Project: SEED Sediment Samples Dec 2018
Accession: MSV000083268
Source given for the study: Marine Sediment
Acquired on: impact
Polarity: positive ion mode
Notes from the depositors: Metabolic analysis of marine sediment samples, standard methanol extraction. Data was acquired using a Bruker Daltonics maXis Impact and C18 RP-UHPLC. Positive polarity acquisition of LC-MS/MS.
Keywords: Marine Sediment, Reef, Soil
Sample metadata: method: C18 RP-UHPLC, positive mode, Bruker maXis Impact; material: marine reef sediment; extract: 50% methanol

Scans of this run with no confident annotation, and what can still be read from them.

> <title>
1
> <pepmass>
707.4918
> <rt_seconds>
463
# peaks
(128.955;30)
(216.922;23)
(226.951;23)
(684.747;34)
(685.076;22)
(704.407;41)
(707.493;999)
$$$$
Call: Best ion formula, uncertain: C35H72NaO12+. This ion alone may not settle the call.

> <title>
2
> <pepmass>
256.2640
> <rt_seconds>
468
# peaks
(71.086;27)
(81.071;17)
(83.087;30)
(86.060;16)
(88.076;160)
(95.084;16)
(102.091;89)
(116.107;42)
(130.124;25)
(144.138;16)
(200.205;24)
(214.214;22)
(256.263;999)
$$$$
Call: [M+H]+ of C16H33NO; probably Palmitamide, CCCCCCCCCCCCCCCC(N)=O or a near isomer.
Candidates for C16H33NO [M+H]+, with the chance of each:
Palmitamide, CCCCCCCCCCCCCCCC(N)=O, p=75%
something else, p=25%
Annotated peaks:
256.263 precursor
144.138 C8H18NO+
116.107 C6H14NO+
102.091 C5H12NO+
88.076 C4H10NO+
86.060 C4H8NO+
71.086 C5H11+

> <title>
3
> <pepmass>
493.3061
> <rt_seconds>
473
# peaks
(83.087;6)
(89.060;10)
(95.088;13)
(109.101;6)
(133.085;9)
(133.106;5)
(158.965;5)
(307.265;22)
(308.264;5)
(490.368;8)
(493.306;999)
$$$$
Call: Best ion formula, uncertain: C30H41N2O4+. This scan alone may not settle the call.

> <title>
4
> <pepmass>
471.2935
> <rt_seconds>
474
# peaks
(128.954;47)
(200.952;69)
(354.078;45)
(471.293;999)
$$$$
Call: Best ion formula, uncertain: C25H43O8+. This scan alone may not settle the call.

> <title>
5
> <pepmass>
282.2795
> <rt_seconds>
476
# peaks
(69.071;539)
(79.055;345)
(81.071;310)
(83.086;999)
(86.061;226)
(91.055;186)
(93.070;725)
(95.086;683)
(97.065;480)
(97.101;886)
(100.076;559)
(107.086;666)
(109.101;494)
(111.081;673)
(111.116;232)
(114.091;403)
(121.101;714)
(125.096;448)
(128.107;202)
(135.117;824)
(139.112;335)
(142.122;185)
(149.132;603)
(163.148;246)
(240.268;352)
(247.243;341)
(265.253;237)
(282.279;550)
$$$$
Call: Tentatively the lipid FA 18:1 amide (C18H35NO, [M+H]+).
Annotated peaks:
282.279 precursor
265.253 C18H33O+ (loss of NH3)
247.243 C18H31+ (loss of H2O + NH3)
240.268 C16H34N+ (loss of C2H2O)
149.132 C11H17+
142.122 C8H16NO+
139.112 C9H15O+
135.117 C10H15+
128.107 C7H14NO+
125.096 C8H13O+
121.101 C9H13+
114.091 C6H12NO+
111.116 C8H15+
111.081 C7H11O+
109.101 C8H13+
107.086 C8H11+
100.076 C5H10NO+
97.101 C7H13+
97.065 C6H9O+
95.086 C7H11+
93.070 C7H9+
86.061 C4H8NO+
83.086 C6H11+
69.071 C5H9+

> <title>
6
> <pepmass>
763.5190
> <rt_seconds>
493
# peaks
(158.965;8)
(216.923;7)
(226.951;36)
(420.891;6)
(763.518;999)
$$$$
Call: Best ion formula, uncertain: C38H76NaO13+. This scan alone may not settle the call.

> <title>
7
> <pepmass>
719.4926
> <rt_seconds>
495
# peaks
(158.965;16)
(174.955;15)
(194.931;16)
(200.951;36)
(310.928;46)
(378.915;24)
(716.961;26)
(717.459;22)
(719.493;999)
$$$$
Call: Best ion formula, uncertain: C36H72NaO12+. This ion alone may not settle the call.

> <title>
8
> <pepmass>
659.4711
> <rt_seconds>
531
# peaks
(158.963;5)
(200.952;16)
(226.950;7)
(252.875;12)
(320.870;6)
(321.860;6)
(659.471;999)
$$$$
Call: Best ion formula, uncertain: C34H68NaO10+. This ion alone may not settle the call.

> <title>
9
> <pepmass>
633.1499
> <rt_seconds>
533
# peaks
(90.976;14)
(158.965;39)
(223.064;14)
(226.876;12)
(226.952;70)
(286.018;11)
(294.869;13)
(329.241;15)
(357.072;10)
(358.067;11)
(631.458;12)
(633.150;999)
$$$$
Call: Best ion formula, uncertain: C33H31Cl2N4O3S+. This scan alone may not settle the call.
Candidates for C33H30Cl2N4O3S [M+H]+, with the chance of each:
Cc1cc(C)c(C2C(C#N)=C(N)N(c3ccc(Cl)c([N+](=O)[O-])c3)C3=C2C(=O)CC(C)(C)C3)cc1CSc1ccc(Cl)cc1, p=8%
Cc1cc(CSc2ccc(Cl)cc2)c(C)c(C2C(C#N)=C(N)N(c3cc([N+](=O)[O-])ccc3Cl)C3=C2C(=O)CC(C)(C)C3)c1, p=4%
Cc1cc(C)c(C2C(C#N)=C(N)N(c3cc([N+](=O)[O-])ccc3Cl)C3=C2C(=O)CC(C)(C)C3)cc1CSc1ccc(Cl)cc1, p=4%
Cc1cc(C)c(C2C(C#N)=C(N)N(c3ccc(Cl)cc3[N+](=O)[O-])C3=C2C(=O)CC(C)(C)C3)cc1CSc1ccc(Cl)cc1, p=3%
Cc1cc(CSc2ccc(Cl)cc2)c(C)c(C2C(C#N)=C(N)N(c3ccc(Cl)c([N+](=O)[O-])c3)C3=C2C(=O)CC(C)(C)C3)c1, p=3%
something else, p=78%
Annotated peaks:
633.150 precursor
358.067 C19H17ClNO2S+
158.965 C4H2ClN3S+•

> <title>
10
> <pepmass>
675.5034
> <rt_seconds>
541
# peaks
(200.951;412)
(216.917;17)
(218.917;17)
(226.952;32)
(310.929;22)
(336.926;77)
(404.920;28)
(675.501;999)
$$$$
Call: Likely inorganic or metal-containing ion.

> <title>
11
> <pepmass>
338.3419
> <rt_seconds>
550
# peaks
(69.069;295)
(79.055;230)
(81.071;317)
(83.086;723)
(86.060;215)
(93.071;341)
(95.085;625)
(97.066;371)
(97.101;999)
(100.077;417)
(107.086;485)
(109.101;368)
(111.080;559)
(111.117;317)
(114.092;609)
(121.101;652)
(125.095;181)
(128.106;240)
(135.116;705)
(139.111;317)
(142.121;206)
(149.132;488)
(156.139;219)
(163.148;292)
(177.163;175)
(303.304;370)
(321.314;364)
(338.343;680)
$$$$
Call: C22H44NO+; most likely C22H43NO as [M+H]+. No structure assigned.
Annotated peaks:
338.343 precursor
321.314 C22H41O+ (loss of NH3)
303.304 C22H39+ (loss of H2O + NH3)
177.163 C13H21+
163.148 C12H19+
156.139 C9H18NO+
149.132 C11H17+
139.111 C9H15O+
135.116 C10H15+
128.106 C7H14NO+
125.095 C8H13O+
121.101 C9H13+
114.092 C6H12NO+
111.117 C8H15+
111.080 C7H11O+
109.101 C8H13+
107.086 C8H11+
97.101 C7H13+
95.085 C7H11+
93.071 C7H9+
86.060 C4H8NO+
83.086 C6H11+
79.055 C6H7+
69.069 C5H9+

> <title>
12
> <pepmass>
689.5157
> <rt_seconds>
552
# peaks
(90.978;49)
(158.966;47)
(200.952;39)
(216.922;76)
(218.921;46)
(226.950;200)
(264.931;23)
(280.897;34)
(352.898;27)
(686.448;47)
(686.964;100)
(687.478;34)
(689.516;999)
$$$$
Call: Likely inorganic or metal-containing ion.

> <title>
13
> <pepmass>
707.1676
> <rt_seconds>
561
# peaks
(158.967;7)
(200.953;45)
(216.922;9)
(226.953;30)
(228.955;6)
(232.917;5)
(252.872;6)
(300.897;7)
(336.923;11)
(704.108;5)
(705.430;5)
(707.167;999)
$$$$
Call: Likely siloxane background ion. This scan alone may not settle the call.

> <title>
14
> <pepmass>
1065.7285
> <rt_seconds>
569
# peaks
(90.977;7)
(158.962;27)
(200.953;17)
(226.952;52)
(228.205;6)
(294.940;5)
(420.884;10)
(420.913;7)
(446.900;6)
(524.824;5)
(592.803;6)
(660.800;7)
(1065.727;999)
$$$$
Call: Best ion formula, uncertain: C56H105O18+. This ion alone may not settle the call.

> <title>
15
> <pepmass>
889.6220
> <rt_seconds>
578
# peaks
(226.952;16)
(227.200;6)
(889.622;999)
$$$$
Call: Best ion formula, uncertain: C46H90NaO14+. This scan alone may not settle the call.

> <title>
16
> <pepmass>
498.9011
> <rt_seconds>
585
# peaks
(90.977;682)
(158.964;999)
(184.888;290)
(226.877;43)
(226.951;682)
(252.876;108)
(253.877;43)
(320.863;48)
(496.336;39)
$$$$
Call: Probably not a sample metabolite as such: salt cluster ion, C7H3O10F6Na6+.

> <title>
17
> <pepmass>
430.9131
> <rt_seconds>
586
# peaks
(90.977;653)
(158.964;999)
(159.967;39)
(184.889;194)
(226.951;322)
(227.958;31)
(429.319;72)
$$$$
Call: Probably not a sample metabolite as such: salt cluster ion, C6H6O12Na7+.

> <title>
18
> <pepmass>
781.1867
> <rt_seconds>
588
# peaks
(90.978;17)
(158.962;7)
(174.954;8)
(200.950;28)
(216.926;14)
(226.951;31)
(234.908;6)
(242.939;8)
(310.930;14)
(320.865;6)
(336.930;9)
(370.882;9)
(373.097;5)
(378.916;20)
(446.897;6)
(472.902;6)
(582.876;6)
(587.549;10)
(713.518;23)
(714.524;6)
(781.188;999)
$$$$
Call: Likely siloxane background ion. This scan alone may not settle the call.

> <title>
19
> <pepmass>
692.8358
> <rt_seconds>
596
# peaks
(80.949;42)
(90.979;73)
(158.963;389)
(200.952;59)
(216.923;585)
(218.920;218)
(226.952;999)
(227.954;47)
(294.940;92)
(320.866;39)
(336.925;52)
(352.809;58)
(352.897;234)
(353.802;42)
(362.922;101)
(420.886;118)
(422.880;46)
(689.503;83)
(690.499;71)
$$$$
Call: Likely inorganic or metal-containing ion.
